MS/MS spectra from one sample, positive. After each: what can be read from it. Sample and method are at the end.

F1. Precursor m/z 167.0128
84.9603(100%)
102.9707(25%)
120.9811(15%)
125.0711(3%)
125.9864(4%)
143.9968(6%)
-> Reads as inorganic or metal-containing ion. Eluted at 460 s.

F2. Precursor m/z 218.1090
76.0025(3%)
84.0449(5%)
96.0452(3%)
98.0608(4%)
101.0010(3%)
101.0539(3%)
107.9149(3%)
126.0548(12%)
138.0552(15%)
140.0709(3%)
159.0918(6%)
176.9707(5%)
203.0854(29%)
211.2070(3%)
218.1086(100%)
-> Unassigned. Eluted at 448 s.

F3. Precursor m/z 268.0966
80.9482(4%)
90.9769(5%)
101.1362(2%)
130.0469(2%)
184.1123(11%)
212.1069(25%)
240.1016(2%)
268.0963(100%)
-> Ion formula C16H14NO3+; adduct and structure open. Likely class: Coumarins and derivatives. Eluted at 597 s.
Peak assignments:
- 268.0963 C16H14NO3+ precursor
- 212.1069 C14H14NO+ (loss of C2O2)
- 184.1123 C13H14N+ (loss of C3O3)
Candidates, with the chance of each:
- Coumarin 343, O=C(O)c1cc2cc3c4c(c2oc1=O)CCCN4CCC3 as [M+H-H2O]+ (0.30)
- Cc1cc(=O)oc2c1c(=O)n1c3c(cccc23)CCC1 as [M+H]+ (0.04)
- other (0.66)

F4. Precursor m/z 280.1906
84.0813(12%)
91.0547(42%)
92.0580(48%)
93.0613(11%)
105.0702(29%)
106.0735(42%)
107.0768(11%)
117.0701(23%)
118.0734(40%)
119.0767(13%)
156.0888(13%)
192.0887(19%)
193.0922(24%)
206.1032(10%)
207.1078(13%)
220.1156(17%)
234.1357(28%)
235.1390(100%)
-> Small ions: 117.0701 C9H9+, 105.0702 C8H9+, 91.0547 C7H7+, 84.0813 C5H10N+. Possible markers: 91.0547 (benzyl or tropylium). Eluted at 445 s.

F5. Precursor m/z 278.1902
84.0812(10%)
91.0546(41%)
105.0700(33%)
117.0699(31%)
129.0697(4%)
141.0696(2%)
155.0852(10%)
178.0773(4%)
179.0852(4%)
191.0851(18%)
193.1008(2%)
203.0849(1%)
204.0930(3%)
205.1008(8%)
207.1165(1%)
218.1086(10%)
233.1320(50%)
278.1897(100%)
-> Ion formula C20H24N+; adduct and structure open. Eluted at 444 s.
Peak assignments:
- 278.1897 C20H24N+ precursor
- 191.0851 C15H11+ (loss of C5H13N)
- 179.0852 C14H11+ (loss of C6H13N)
- 155.0852 C12H11+
- 129.0697 C10H9+
- 117.0699 C9H9+
- 105.0700 C8H9+
- 91.0546 C7H7+
- 84.0812 C5H10N+

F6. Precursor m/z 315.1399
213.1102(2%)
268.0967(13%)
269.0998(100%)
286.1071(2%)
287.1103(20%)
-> Precursor loses C2H4 to 287.1103, C2H6O to 269.0998. Eluted at 571 s.

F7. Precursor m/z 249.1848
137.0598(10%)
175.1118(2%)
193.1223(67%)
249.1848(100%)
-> Likely 3',5'-Bis(tert-butyl)-4'-hydroxyacetophenone, CC(=O)c1cc(C(C)(C)C)c(O)c(C(C)(C)C)c1 (C16H24O2, [M+H]+). Eluted at 618 s.
Peak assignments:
- 249.1848 C16H25O2+ precursor
- 193.1223 C12H17O2+ from *c1cc(C(C)=O)cc(C(C)(C)C)c1O
- 137.0598 C8H9O2+
Candidates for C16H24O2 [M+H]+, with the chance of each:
- 3',5'-Bis(tert-butyl)-4'-hydroxyacetophenone, CC(=O)c1cc(C(C)(C)C)c(O)c(C(C)(C)C)c1 (0.86)
- 1-(3,5-dibutyl-4-hydroxyphenyl)ethanone, CCCCc1cc(C(C)=O)cc(CCCC)c1O (0.04)
- other (0.10)

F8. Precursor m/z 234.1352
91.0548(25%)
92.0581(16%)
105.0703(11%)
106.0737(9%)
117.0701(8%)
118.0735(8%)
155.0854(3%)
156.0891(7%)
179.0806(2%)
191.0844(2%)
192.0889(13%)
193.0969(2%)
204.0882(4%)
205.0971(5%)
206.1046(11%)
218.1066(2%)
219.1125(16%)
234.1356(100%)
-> Ion formula C18H17+; adduct and structure open. The selected precursor is its M+1 isotope peak. Eluted at 444 s.

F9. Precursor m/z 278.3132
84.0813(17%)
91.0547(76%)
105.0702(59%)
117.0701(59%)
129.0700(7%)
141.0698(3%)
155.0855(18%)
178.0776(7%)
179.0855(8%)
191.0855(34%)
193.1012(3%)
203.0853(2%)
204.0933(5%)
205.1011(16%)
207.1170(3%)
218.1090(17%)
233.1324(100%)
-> Not annotated. Eluted at 447 s.

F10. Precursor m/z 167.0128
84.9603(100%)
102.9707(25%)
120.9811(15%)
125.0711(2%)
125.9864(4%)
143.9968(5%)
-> Reads as inorganic or metal-containing ion. Eluted at 540 s.

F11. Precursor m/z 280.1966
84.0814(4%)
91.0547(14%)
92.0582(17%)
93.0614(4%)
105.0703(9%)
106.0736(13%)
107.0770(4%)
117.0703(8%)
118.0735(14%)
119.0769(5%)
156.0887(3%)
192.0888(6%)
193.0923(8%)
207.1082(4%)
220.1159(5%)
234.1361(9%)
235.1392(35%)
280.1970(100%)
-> Best ion formula, uncertain: C20H24N+. The selected precursor is its M+2 isotope peak. Eluted at 450 s.

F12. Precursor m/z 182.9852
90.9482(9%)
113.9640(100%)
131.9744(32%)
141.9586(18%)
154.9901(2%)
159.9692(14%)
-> Reads as inorganic or metal-containing ion. Eluted at 615 s.

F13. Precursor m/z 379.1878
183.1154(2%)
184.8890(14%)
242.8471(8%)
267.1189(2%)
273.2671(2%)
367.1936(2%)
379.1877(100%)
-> Best ion formula, uncertain: C22H28NaO4+. This scan alone may not settle the call. Eluted at 634 s.

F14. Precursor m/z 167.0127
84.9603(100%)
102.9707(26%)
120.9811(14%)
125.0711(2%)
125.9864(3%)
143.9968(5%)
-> Reads as inorganic or metal-containing ion. Eluted at 482 s.

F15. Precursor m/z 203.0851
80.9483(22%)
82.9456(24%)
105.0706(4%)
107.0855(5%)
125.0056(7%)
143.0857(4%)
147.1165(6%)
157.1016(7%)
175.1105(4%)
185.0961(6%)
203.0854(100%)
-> Small ions: 107.0855 C8H11+. Eluted at 446 s.

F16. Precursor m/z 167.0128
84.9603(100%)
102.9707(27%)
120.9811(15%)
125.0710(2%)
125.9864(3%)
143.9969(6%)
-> Reads as inorganic or metal-containing ion. Eluted at 509 s.

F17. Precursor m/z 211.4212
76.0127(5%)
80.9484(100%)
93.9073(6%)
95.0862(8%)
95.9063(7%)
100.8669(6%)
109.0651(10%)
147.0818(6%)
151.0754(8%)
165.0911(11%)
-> Not annotated. Eluted at 447 s.

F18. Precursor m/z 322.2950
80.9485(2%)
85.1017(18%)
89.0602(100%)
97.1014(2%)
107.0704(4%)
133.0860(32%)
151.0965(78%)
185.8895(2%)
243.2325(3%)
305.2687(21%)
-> [M+NH4]+ of C17H36O4; a weak lead is 2-[2-(2-undecoxyethoxy)ethoxy]ethanol, CCCCCCCCCCCOCCOCCOCCO or something close to it. Likely class: Organooxygen compounds. Eluted at 639 s.
Peak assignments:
- 305.2687 C17H37O4+ (loss of NH3)
- 151.0965 C6H15O4+
- 107.0704 C4H11O3+
- 85.1017 C6H13+
Candidates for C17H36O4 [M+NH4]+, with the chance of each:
- 2-[2-(2-undecoxyethoxy)ethoxy]ethanol, CCCCCCCCCCCOCCOCCOCCO (0.69)
- 2-[2-[2-(9-methyldecoxy)ethoxy]ethoxy]ethanol, CC(C)CCCCCCCCOCCOCCOCCO (0.07)
- other (0.24)

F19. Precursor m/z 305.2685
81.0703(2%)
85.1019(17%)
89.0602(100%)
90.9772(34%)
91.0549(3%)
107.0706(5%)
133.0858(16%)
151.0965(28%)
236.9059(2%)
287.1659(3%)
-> [M+H]+ of C17H36O4; a weak lead is 2-[2-(2-undecoxyethoxy)ethoxy]ethanol, CCCCCCCCCCCOCCOCCOCCO or something close to it. Eluted at 638 s.
Peak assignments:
- 151.0965 C6H15O4+
- 107.0706 C4H11O3+
- 85.1019 C6H13+
Candidates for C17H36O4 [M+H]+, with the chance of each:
- 2-[2-(2-undecoxyethoxy)ethoxy]ethanol, CCCCCCCCCCCOCCOCCOCCO (0.44)
- 2-[2-[2-(8-methyldecoxy)ethoxy]ethoxy]ethanol, CCC(C)CCCCCCCOCCOCCOCCO (0.04)
- 2-[2-[2-(2-methyldecoxy)ethoxy]ethoxy]ethanol, CCCCCCCCC(C)COCCOCCOCCO (0.03)
- other (0.49)

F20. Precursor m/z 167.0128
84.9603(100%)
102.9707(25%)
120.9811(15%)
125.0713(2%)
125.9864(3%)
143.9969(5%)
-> Reads as inorganic or metal-containing ion. Eluted at 428 s.

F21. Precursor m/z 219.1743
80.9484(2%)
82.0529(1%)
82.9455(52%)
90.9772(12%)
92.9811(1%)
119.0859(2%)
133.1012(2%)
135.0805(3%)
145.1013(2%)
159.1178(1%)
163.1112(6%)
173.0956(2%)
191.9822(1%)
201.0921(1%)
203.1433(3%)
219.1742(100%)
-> Ion formula C15H23O+; adduct and structure open. Eluted at 627 s.

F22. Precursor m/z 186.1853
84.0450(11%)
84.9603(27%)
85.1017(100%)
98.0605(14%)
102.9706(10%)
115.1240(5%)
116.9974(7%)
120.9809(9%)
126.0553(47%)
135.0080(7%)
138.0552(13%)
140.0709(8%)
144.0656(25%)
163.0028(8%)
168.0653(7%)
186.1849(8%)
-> Ion formula C11H24NO+; adduct and structure open. Eluted at 546 s.

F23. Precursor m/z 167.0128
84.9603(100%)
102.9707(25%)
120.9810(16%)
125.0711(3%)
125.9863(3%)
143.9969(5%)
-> Reads as inorganic or metal-containing ion. Eluted at 385 s.

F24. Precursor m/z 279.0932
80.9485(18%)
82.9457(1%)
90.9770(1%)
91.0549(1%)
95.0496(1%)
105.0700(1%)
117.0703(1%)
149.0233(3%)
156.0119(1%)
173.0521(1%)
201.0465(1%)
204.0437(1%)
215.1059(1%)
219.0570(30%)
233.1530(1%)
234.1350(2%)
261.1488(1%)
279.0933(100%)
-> Ion formula C18H16OP+; adduct and structure open. Eluted at 505 s.

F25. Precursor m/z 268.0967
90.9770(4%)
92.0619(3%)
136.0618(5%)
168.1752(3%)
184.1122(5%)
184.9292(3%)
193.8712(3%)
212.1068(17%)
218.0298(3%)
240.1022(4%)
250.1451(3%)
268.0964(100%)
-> Ion formula C16H14NO3+; adduct and structure open. This scan alone may not settle the call. Eluted at 526 s.
Peak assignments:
- 268.0964 C16H14NO3+ precursor
- 240.1022 C15H14NO2+ (loss of CO)
- 212.1068 C14H14NO+ (loss of C2O2)
- 184.1122 C13H14N+ (loss of C3O3)
- 92.0619 C7H8+•
Candidates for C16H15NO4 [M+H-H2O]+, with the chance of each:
- Coumarin 343, O=C(O)c1cc2cc3c4c(c2oc1=O)CCCN4CCC3 (0.30)
- other (0.70)

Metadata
Instrument: Q Exactive
Study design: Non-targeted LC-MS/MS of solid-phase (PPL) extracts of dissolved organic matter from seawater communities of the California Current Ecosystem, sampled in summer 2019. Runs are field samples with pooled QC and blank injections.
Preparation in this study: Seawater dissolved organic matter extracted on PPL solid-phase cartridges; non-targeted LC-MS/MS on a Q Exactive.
Run type: pooled QC
Title: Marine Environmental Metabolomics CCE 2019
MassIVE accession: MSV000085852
